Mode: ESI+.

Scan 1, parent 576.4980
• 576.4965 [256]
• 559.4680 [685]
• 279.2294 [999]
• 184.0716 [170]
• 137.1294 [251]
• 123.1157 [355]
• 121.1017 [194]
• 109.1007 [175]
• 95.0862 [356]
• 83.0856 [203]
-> Small ions: 121.1017 C9H13+, 109.1007 C8H13+, 95.0862 C7H11+, 83.0856 C6H11+.

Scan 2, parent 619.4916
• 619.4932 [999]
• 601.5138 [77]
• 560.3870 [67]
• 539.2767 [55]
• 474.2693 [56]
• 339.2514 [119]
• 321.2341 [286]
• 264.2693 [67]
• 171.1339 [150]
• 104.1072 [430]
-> Small ions: 104.1072 C5H14NO+. Commonly read as 104.1072 (choline), though other structures fit.

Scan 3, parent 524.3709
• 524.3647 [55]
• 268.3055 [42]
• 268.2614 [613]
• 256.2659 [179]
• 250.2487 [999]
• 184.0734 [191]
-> Ion formula probably C26H55NO7P+. Some main peaks are unassigned, so the spectrum may be mixed.

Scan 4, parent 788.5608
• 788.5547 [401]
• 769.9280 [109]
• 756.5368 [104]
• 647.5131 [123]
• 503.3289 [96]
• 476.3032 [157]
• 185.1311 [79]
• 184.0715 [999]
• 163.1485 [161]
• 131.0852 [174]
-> Precursor loses CH4O to 756.5368. Small ions: 163.1485 C12H19+, 131.0852 C10H11+.

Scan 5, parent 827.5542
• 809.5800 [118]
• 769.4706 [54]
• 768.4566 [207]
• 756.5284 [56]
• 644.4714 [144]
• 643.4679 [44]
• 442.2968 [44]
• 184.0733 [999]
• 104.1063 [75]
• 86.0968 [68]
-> Small ions: 104.1063 C5H14NO+, 86.0968 C5H12N+.

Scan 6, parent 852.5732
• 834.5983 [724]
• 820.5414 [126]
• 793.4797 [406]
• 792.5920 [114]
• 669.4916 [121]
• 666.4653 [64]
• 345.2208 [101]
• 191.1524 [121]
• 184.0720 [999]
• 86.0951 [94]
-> Ion formula probably C47H83NO10P+.

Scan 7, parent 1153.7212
• 1135.7035 [361] [C57H103N2O20+ (H2O lost)]
• 844.6107 [467]
• 725.5631 [169]
• 700.5725 [190] [C40H78NO8+]
• 682.5605 [476] [C40H76NO7+]
• 538.5168 [492]
• 521.5042 [210]
• 520.5071 [999]
• 292.1006 [155] [C21H12N2+•]
• 264.2665 [307]
-> Ion C57H105N2O21+, likely [M+H]+ of C57H104N2O21; structure open. Class: Sphingolipids. Estimated probability 0.93.
Candidates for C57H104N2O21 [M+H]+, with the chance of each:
  GM3 d18:1/16:0, CCCCCCCCCCCCCC=CC(O)C(COC1OC(CO)C(OC2OC(CO)C(O)C(OC3(C(=O)O)CC(O)C(NC(C)=O)C(C(O)C(O)CO)O3)C2O)C(O)C1O)NC(=O)CCCCCCCCCCCCCCC 51%
  GM3 d20:1/14:0, CCCCCCCCCCCCCCCC=CC(O)C(COC1OC(CO)C(OC2OC(CO)C(O)C(OC3(C(=O)O)CC(O)C(NC(C)=O)C(C(O)C(O)CO)O3)C2O)C(O)C1O)NC(=O)CCCCCCCCCCCCC 5%
  CCCCCCCCCCCCCC=CC(O)C(COC1OC(CO)C(O)C(OC2OC(CO)C(O)C(OC3(C(=O)O)CC(O)C(NC(C)=O)C(C(O)C(O)CO)O3)C2O)C1O)NC(=O)CCCCCCCCCCCCCCC 3%
  something else 41%

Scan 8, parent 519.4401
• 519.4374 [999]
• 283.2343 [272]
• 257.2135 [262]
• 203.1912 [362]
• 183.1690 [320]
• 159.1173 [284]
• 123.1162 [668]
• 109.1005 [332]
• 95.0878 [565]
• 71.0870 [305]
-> Small ions: 159.1173 C12H15+, 123.1162 C9H15+, 109.1005 C8H13+.

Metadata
Species: Homo sapiens
Instrument: 6545 Q-TOF LC/MS
Data set: Metabolomics Workbench ST001753 - GNPS Modifying Chromatography Conditions for Improved Unknown Feature Identification in Untargeted Metabolomics
Repository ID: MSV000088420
